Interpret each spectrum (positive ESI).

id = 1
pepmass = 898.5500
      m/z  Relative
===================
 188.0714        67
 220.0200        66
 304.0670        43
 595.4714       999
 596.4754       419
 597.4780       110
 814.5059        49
Main product ions: 304.0670 C11H14NO9+, 188.0714 C11H10NO2+. Best ion formula, uncertain: C47H81NO13P+. Eluted at 6.6 min.

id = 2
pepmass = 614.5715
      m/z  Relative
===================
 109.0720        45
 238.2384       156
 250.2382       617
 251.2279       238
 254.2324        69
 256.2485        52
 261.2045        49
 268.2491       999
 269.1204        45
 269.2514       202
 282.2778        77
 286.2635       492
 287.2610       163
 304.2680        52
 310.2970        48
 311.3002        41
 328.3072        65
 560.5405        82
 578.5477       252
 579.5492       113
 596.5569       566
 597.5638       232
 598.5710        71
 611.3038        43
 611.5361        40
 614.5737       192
Assigned ions: 578.5477 C37H72NO3+, 560.5405 C37H70NO2+, 282.2778 C18H36NO+. Best ion formula, uncertain: C37H76NO5+. Some main peaks are unassigned, so the spectrum may be mixed. Eluted at 8.4 min.

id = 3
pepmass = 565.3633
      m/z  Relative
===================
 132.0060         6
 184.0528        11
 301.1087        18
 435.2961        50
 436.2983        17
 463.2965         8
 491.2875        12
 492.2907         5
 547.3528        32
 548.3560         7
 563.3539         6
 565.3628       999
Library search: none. Ranked ion formulas (unconfirmed): C27H54N2O8P+, score 0.48; C32H50N2NaO5+, score 0.20; C29H54KN2O6+, score 0.16. Mass differences fit H2O to 547.3528. Eluted at 6.1 min.

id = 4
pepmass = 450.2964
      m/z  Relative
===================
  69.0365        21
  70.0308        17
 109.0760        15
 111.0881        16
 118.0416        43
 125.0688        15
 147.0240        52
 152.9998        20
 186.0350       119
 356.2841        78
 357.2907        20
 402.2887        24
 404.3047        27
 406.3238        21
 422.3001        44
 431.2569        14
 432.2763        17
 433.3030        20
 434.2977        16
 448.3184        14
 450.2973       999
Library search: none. Formula: undetermined. Mass differences fit CO to 422.3001. By mass alone: 109.0760 C6H9N2+. Eluted at 6.2 min.

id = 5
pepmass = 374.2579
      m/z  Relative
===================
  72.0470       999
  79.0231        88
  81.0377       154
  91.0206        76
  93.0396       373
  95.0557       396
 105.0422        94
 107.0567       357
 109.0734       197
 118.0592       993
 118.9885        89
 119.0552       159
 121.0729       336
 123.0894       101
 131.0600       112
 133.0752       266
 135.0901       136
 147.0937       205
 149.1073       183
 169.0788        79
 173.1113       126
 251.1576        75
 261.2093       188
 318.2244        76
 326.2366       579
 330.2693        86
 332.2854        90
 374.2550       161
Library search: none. Formula: undetermined. By mass alone: 149.1073 C9H13N2+, 133.0752 C8H9N2+, 131.0600 C8H7N2+. Eluted at 5.6 min.

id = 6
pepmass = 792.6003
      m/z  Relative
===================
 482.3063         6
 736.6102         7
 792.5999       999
Best ion formula, uncertain: C44H83NNaO9+. This ion alone may not settle the call. Eluted at 7.8 min.

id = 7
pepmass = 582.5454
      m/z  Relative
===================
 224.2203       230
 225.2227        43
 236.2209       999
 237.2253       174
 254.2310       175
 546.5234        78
Best ion formula, uncertain: C36H72NO4+. Some main peaks are unassigned, so the spectrum may be mixed. Eluted at 8.4 min.

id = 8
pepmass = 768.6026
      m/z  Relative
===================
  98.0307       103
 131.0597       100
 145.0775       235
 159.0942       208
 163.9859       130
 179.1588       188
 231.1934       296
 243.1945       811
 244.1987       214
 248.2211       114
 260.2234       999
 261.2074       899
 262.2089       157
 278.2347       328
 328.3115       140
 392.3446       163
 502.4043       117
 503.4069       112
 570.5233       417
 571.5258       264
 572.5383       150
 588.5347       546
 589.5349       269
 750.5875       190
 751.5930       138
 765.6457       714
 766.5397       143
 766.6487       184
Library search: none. Formula: undetermined. Mass differences fit H2O to 750.5875, C6H12O6 to 588.5347. By mass alone: 131.0597 C8H7N2+. Eluted at 7.1 min.

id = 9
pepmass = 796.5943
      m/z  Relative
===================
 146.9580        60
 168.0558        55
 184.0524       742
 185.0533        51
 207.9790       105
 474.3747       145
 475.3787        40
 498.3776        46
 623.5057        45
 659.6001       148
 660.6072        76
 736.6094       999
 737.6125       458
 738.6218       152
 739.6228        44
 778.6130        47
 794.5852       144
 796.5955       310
Likely the lipid HexCer 37:1;O4 (C43H83NO10, [M+Na]+). This ion alone may not settle the call. Eluted at 7.0 min.

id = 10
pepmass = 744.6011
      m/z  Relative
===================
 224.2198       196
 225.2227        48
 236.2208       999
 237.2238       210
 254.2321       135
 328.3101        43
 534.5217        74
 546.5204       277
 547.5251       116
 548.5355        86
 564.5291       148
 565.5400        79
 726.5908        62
Fragments: 726.5908 C42H80NO8+, 534.5217 C35H68NO2+. Best ion formula, uncertain: C42H82NO9+. Some main peaks are unassigned, so the spectrum may be mixed. Eluted at 7.7 min.

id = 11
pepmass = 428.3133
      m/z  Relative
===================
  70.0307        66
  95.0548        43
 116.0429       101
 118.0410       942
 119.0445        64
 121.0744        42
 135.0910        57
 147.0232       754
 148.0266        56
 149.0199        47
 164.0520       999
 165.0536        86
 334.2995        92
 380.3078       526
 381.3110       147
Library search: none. Formula: undetermined. Mass differences fit CH4S to 380.3078. By mass alone: 135.0910 C8H11N2+. Eluted at 6.2 min.

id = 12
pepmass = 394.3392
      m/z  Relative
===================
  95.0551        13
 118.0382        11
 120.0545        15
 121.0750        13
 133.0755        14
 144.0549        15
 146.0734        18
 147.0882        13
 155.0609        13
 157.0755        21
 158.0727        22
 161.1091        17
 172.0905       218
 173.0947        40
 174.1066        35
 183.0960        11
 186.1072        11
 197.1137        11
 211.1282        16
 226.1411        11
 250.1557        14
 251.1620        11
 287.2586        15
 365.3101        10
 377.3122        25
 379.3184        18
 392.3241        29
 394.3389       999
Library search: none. Formula: undetermined. Mass differences fit NH3 to 377.3122. By mass alone: 157.0755 C10H9N2+, 144.0549 C8H6N3+, 133.0755 C8H9N2+. Eluted at 6.2 min.

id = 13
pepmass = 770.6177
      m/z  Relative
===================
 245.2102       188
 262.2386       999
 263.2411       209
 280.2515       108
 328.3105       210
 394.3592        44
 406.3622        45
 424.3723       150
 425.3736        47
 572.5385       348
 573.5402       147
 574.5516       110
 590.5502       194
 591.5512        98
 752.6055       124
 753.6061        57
Peaks explained: 590.5502 C38H72NO3+, 572.5385 C38H70NO2+, 262.2386 C14H32NO3+, 245.2102 C14H29O3+. A weak lead: HexCer 38:2;O3, C44H83NO9, [M+H]+. Eluted at 7.8 min.

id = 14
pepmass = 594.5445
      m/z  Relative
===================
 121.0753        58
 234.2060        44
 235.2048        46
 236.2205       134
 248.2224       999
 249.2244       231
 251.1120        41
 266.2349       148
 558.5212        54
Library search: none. Ranked ion formulas (unconfirmed): C37H72NO4+, score 0.72. Top candidate: [M+H]+ of C37H71NO4. If C37H72NO4+: main product ions: 248.2224 C13H30NO3+, 235.2048 C16H27O+. Eluted at 8.4 min.

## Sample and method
Sample origin: Amanita pachycolea
Instrument: impact HD
Study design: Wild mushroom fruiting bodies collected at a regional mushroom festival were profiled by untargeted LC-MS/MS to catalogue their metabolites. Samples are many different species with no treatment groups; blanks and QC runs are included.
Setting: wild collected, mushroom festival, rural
Material: mushroom fruiting body tissue
Extract: methanol
Title: Mount Pisgah Mushrooms 2019 Samples
